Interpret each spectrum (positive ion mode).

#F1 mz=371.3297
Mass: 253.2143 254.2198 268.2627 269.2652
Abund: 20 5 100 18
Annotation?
Tentative composition C21H43N2O3+. Estimated probability 0.77. tR 6.8 min.
Fragment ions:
253.2143 C16H29O2+
268.2627 C17H34NO+

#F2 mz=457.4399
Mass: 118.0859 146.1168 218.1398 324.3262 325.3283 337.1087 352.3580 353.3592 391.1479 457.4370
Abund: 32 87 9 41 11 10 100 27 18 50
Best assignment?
Tentatively CCCCCCCCC=CCCCCCCCCN(CCO)CCCN(CCO)CCO or a related isomer (C27H56N2O3, [M+H]+). Estimated probability 0.68. tR 6.8 min.
Fragment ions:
118.0859 C5H12NO2+
146.1168 C7H16NO2+
324.3262 C21H42NO+
352.3580 C23H46NO+
457.4370 C27H57N2O3+ precursor
Ranked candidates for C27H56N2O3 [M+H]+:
CCCCCCCCC=CCCCCCCCCN(CCO)CCCN(CCO)CCO 68%
something else 32%

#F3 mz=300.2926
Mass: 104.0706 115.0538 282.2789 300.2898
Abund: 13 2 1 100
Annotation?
Tentative composition C18H38NO2+. Estimated probability 0.74. tR 7.1 min.
Fragment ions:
104.0706 C4H10NO2+
282.2789 C18H36NO+ loss of H2O
300.2898 C18H38NO2+ precursor

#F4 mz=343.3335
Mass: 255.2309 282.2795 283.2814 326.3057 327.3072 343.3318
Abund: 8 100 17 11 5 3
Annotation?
Likely formula C20H42N2O2 ([M+H]+, ion C20H43N2O2+). Estimated probability 0.99. tR 7.4 min.
Fragment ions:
255.2309 C16H31O2+ loss of C4H12N2
282.2795 C18H36NO+ loss of C2H7NO
326.3057 C20H40NO2+ loss of NH3
343.3318 C20H43N2O2+ precursor
Ranked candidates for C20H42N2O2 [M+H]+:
N-[2-(2-hydroxyethylamino)ethyl]hexadecanamide, CCCCCCCCCCCCCCCC(=O)NCCNCCO 30%
CCCCCCCCCCCCCCCC(=O)N(CCN)CCO (in silico) 9%
something else 61%

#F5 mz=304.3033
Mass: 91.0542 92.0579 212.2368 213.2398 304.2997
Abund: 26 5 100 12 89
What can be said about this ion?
Tentative composition C21H38N+. Estimated probability 0.79. tR 7.5 min.
Fragment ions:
91.0542 C7H7+
212.2368 C14H30N+ loss of C7H8
304.2997 C21H38N+ precursor

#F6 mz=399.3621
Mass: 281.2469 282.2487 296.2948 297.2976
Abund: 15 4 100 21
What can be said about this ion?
Likely pendecamaine, CCCCCCCCCCCCCCCC(=O)NCCC[N+](C)(C)CC(=O)[O-] or a close isomer (C23H46N2O3, [M+H]+). Estimated probability 0.80. tR 7.5 min.
Fragment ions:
281.2469 C18H33O2+
296.2948 C19H38NO+
Ranked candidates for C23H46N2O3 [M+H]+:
pendecamaine, CCCCCCCCCCCCCCCC(=O)NCCC[N+](C)(C)CC(=O)[O-] 80%
something else 20%

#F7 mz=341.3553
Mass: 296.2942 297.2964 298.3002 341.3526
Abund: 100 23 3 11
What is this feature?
Likely N-[3-(dimethylamino)propyl]hexadecanamide, CCCCCCCCCCCCCCCC(=O)NCCCN(C)C or a close isomer (C21H44N2O, [M+H]+). Estimated probability 0.71. tR 7.7 min.
Fragment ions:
296.2942 C19H38NO+ loss of C2H7N
341.3526 C21H45N2O+ precursor
Ranked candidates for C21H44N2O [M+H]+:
N-[3-(dimethylamino)propyl]hexadecanamide, CCCCCCCCCCCCCCCC(=O)NCCCN(C)C 71%
something else 29%

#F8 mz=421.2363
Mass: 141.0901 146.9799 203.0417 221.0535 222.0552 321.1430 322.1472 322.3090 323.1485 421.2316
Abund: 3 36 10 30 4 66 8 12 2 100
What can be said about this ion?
Likely formula C18H39O7P ([M+Na]+, ion C18H39NaO7P+). Class: Organic phosphoric acids and derivatives. A better scan would help confirm this. Estimated probability 0.93. tR 7.8 min.
Fragment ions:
146.9799 C2H5NaO4P+
321.1430 C12H27NaO6P+
421.2316 C18H39NaO7P+ precursor
Ranked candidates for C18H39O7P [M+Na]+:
Tri(butoxyethyl)phosphate, CCCCOCCOP(=O)(OCCOCCCC)OCCOCCCC 16%
something else 84%

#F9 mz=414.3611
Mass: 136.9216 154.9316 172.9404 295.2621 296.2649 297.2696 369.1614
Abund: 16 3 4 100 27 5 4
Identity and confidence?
Tentative composition C24H48NO4+. Estimated probability 0.78. tR 7.8 min.
Fragment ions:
295.2621 C19H35O2+
Ranked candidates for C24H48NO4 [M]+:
2-(3-acetyloxyheptadecanoyloxy)ethyl-trimethylazanium, CCCCCCCCCCCCCCC(CC(=O)OCC[N+](C)(C)C)OC(C)=O 12%
something else 88%

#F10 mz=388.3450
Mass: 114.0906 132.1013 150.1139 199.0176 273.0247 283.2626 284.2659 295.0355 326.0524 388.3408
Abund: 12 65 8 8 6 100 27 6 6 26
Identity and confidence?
Likely 2-[bis(2-hydroxyethyl)amino]ethyl hexadecanoate, CCCCCCCCCCCCCCCC(=O)OCCN(CCO)CCO or a close isomer (C22H45NO4, [M+H]+). Class: Fatty Acyls. Estimated probability 0.70. tR 7.9 min.
Fragment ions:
114.0906 C6H12NO+
132.1013 C6H14NO2+
150.1139 C6H16NO3+
283.2626 C18H35O2+
388.3408 C22H46NO4+ precursor
Ranked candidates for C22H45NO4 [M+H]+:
2-[bis(2-hydroxyethyl)amino]ethyl hexadecanoate, CCCCCCCCCCCCCCCC(=O)OCCN(CCO)CCO 70%
something else 30%

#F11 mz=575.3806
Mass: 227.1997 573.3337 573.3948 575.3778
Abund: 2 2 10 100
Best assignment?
The ion is C28H56NaO10+. This ion alone may not settle the call. tR 8.0 min.

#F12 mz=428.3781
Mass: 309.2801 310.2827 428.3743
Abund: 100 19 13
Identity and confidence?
Tentatively CCCCCCCCC=CCCCCCCCC(=O)OCC[N+](C)(CCO)CCO or a related isomer (C25H50NO4, [M]+). Estimated probability 0.59. tR 8.1 min.
Fragment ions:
309.2801 C20H37O2+
428.3743 C25H50NO4+ precursor
Ranked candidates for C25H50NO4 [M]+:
CCCCCCCCC=CCCCCCCCC(=O)OCC[N+](C)(CCO)CCO 59%
something else 41%

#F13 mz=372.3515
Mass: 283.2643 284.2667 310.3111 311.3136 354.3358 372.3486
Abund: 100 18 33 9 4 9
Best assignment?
Likely formula C22H45NO3 ([M+H]+, ion C22H46NO3+). Estimated probability 0.82. tR 8.1 min.
Fragment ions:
283.2643 C18H35O2+ loss of C4H11NO
310.3111 C20H40NO+ loss of C2H6O2
354.3358 C22H44NO2+ loss of H2O
372.3486 C22H46NO3+ precursor
Ranked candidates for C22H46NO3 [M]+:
2-hexadecanoyloxyethyl-(2-hydroxyethyl)-dimethylazanium, CCCCCCCCCCCCCCCC(=O)OCC[N+](C)(C)CCO 11%
something else 89%

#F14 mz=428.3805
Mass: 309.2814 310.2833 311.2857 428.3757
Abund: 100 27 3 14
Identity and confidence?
Ranked ion formulas (unconfirmed): C24H50N3O3+ (score 0.12, explains 86%). tR 8.1 min.

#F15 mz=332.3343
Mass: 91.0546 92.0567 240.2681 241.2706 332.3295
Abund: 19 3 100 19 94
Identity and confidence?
Tentatively dodecyl-[(4-ethylphenyl)methyl]-dimethylazanium, CCCCCCCCCCCC[N+](C)(C)Cc1ccc(CC)cc1 or a related isomer (C23H42N, [M]+). A better scan would help confirm this. Estimated probability 0.53. tR 8.2 min.
Fragment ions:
91.0546 C7H7+
240.2681 C16H34N+ loss of C7H8
332.3295 C23H42N+ precursor
Ranked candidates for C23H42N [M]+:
dodecyl-[(4-ethylphenyl)methyl]-dimethylazanium, CCCCCCCCCCCC[N+](C)(C)Cc1ccc(CC)cc1 53%
something else 47%

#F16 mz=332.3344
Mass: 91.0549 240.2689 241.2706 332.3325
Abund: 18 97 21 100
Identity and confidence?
Tentatively dodecyl-[(4-ethylphenyl)methyl]-dimethylazanium, CCCCCCCCCCCC[N+](C)(C)Cc1ccc(CC)cc1 or a related isomer (C23H42N, [M]+). A better scan would help confirm this. Estimated probability 0.54. tR 8.2 min.
Fragment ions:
91.0549 C7H7+
240.2689 C16H34N+ loss of C7H8
332.3325 C23H42N+ precursor
Ranked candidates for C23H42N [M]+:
dodecyl-[(4-ethylphenyl)methyl]-dimethylazanium, CCCCCCCCCCCC[N+](C)(C)Cc1ccc(CC)cc1 54%
something else 46%

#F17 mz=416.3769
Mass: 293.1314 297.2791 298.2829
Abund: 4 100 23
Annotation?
Tentative composition C24H50NO4+. Estimated probability 0.75. tR 8.3 min.
Fragment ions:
297.2791 C19H37O2+
Ranked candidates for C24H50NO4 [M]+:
CCCCCCCCCCCCCCCCC(=O)OCC[N+](C)(CCO)CCO (in silico) 11%
something else 89%

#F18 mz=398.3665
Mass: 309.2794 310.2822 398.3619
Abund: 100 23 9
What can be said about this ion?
Tentatively CCCCCCCCC=CCCCCCCCC(=O)OCC[N+](C)(C)CCO or a related isomer (C24H48NO3, [M]+). Class: Fatty Acyls. Estimated probability 0.58. tR 8.3 min.
Fragment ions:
309.2794 C20H37O2+ loss of C4H11NO
398.3619 C24H48NO3+ precursor
Ranked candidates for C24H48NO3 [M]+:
CCCCCCCCC=CCCCCCCCC(=O)OCC[N+](C)(C)CCO 58%
something else 42%

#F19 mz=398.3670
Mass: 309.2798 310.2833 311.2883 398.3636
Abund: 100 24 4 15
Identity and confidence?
Tentatively CCCCCCCCC=CCCCCCCCC(=O)OCC[N+](C)(C)CCO or a related isomer (C24H48NO3, [M]+). Class: Fatty Acyls. Estimated probability 0.58. tR 8.3 min.
Fragment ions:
309.2798 C20H37O2+ loss of C4H11NO
398.3636 C24H48NO3+ precursor
Ranked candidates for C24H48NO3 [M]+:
CCCCCCCCC=CCCCCCCCC(=O)OCC[N+](C)(C)CCO 58%
something else 42%

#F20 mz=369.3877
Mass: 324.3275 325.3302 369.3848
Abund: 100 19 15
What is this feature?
Likely Stearamidopropyl dimethylamine, CCCCCCCCCCCCCCCCCC(=O)NCCCN(C)C or a close isomer (C23H48N2O, [M+H]+). Class: Fatty Acyls. Estimated probability 0.80. tR 8.4 min.
Fragment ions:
324.3275 C21H42NO+ loss of C2H7N
369.3848 C23H49N2O+ precursor
Ranked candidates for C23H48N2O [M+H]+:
Stearamidopropyl dimethylamine, CCCCCCCCCCCCCCCCCC(=O)NCCCN(C)C 80%
something else 20%

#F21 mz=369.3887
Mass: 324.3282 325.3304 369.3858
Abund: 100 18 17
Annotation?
Likely Stearamidopropyl dimethylamine, CCCCCCCCCCCCCCCCCC(=O)NCCCN(C)C or a close isomer (C23H48N2O, [M+H]+). Estimated probability 0.80. tR 8.4 min.
Fragment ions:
324.3282 C21H42NO+ loss of C2H7N
369.3858 C23H49N2O+ precursor
Ranked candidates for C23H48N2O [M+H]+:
Stearamidopropyl dimethylamine, CCCCCCCCCCCCCCCCCC(=O)NCCCN(C)C 80%
something else 20%

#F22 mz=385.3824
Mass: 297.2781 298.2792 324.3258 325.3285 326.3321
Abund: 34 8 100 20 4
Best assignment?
Likely formula C23H48N2O2 ([M+H]+, ion C23H49N2O2+). Estimated probability 0.71. tR 8.4 min.
Fragment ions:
297.2781 C19H37O2+ loss of C4H12N2
324.3258 C21H42NO+ loss of C2H7NO
Ranked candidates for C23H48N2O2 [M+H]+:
N,N-dimethyl-3-(octadecanoylamino)propan-1-amine oxide, CCCCCCCCCCCCCCCCCC(=O)NCCC[N+](C)(C)[O-] 49%
something else 51%

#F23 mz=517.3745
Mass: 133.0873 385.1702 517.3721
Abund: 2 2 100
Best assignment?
Tentatively Dodecylheptaglycol, CCCCCCCCCCCCOCCOCCOCCOCCOCCOCCOCCO or a related isomer (C26H54O8, [M+Na]+). Class: Organooxygen compounds. This ion alone may not settle the call. Estimated probability 0.54. tR 8.5 min.
Fragment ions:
133.0873 C6H13O3+
517.3721 C26H54NaO8+ precursor

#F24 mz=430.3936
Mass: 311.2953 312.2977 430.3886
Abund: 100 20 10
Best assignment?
Tentatively bis(2-hydroxyethyl)-methyl-(2-octadecanoyloxyethyl)azanium, CCCCCCCCCCCCCCCCCC(=O)OCC[N+](C)(CCO)CCO or a related isomer (C25H52NO4, [M]+). Estimated probability 0.62. tR 8.6 min.
Fragment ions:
311.2953 C20H39O2+
430.3886 C25H52NO4+ precursor
Ranked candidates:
bis(2-hydroxyethyl)-methyl-(2-octadecanoyloxyethyl)azanium, CCCCCCCCCCCCCCCCCC(=O)OCC[N+](C)(CCO)CCO as [M]+ 62%
2-(2-prop-2-enoxyethoxy)ethyl octadecanoate, C=CCOCCOCCOC(=O)CCCCCCCCCCCCCCCCC as [M+NH4]+ 4%
2-[2-[2-(methylamino)ethoxy]ethoxy]ethyl octadecanoate, CCCCCCCCCCCCCCCCCC(=O)OCCOCCOCCNC as [M+H]+ 3%
something else 31%

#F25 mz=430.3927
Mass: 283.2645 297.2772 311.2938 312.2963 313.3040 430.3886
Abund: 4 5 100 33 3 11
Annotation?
Tentatively bis(2-hydroxyethyl)-methyl-(2-octadecanoyloxyethyl)azanium, CCCCCCCCCCCCCCCCCC(=O)OCC[N+](C)(CCO)CCO or a related isomer (C25H52NO4, [M]+). Estimated probability 0.62. tR 8.9 min.
Fragment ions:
283.2645 C18H35O2+
297.2772 C19H37O2+
311.2938 C20H39O2+
430.3886 C25H52NO4+ precursor
Ranked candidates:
bis(2-hydroxyethyl)-methyl-(2-octadecanoyloxyethyl)azanium, CCCCCCCCCCCCCCCCCC(=O)OCC[N+](C)(CCO)CCO as [M]+ 62%
2-(2-prop-2-enoxyethoxy)ethyl octadecanoate, C=CCOCCOCCOC(=O)CCCCCCCCCCCCCCCCC as [M+NH4]+ 4%
2-[2-[2-(methylamino)ethoxy]ethoxy]ethyl octadecanoate, CCCCCCCCCCCCCCCCCC(=O)OCCOCCOCCNC as [M+H]+ 3%
something else 31%

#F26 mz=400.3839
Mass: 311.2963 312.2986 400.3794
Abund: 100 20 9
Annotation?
Tentatively 2-hydroxyethyl-dimethyl-(2-octadecanoyloxyethyl)azanium, CCCCCCCCCCCCCCCCCC(=O)OCC[N+](C)(C)CCO or a related isomer (C24H50NO3, [M]+). Estimated probability 0.59. tR 8.9 min.
Fragment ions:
311.2963 C20H39O2+ loss of C4H11NO
400.3794 C24H50NO3+ precursor
Ranked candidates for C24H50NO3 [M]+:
2-hydroxyethyl-dimethyl-(2-octadecanoyloxyethyl)azanium, CCCCCCCCCCCCCCCCCC(=O)OCC[N+](C)(C)CCO 59%
something else 41%

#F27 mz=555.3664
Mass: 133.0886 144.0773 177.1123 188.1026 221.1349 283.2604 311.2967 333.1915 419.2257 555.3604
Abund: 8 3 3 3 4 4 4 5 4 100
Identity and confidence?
Likely formula C32H52O6 ([M+Na]+, ion C32H52NaO6+). A better scan would help confirm this. Estimated probability 0.86. tR 9.5 min.
Fragment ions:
221.1349 C17H17+
283.2604 C18H35O2+
311.2967 C20H39O2+
555.3604 C32H52NaO6+ precursor

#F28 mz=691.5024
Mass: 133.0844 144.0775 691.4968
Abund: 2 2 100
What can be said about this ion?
Likely formula C35H72O11 ([M+Na]+, ion C35H72NaO11+). A better scan would help confirm this. Estimated probability 0.75. tR 9.7 min.
Fragment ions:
133.0844 C6H13O3+
691.4968 C35H72NaO11+ precursor
Ranked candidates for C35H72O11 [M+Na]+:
CCCCCCCCCCCCCCCOCCOCCOCCOCCOCCOCCOCCOCCOCCOCCO 32%
CCCCCCCCCCCCCOCCOCCOCCOCCOCCOCCOCCOCCOCCOCCOCC 6%
CCCCCCCCCCCCOCC(C)OCC(C)OCC(C)OCCOCCOCCOCCOCCOCCOCCO 3%
something else 59%

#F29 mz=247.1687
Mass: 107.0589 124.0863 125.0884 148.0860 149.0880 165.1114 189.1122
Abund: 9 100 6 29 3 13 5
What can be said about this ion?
Tentative composition C12H19N6+. Estimated probability 0.74. tR 14.2 min.
Fragment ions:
107.0589 C6H7N2+
124.0863 C6H10N3+
148.0860 C8H10N3+ loss of C4H9N3
189.1122 C10H13N4+ loss of C2H6N2

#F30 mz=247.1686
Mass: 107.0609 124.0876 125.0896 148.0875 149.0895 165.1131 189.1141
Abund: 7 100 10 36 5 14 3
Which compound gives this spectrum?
Tentative composition C12H19N6+. Estimated probability 0.74. tR 14.2 min.
Fragment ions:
107.0609 C6H7N2+
124.0876 C6H10N3+
148.0875 C8H10N3+ loss of C4H9N3
165.1131 C8H13N4+ loss of C4H6N2

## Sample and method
Organism listed for the study: Homo sapiens
Acquired on: maXis
Sample: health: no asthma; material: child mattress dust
Project: Mattress Dust
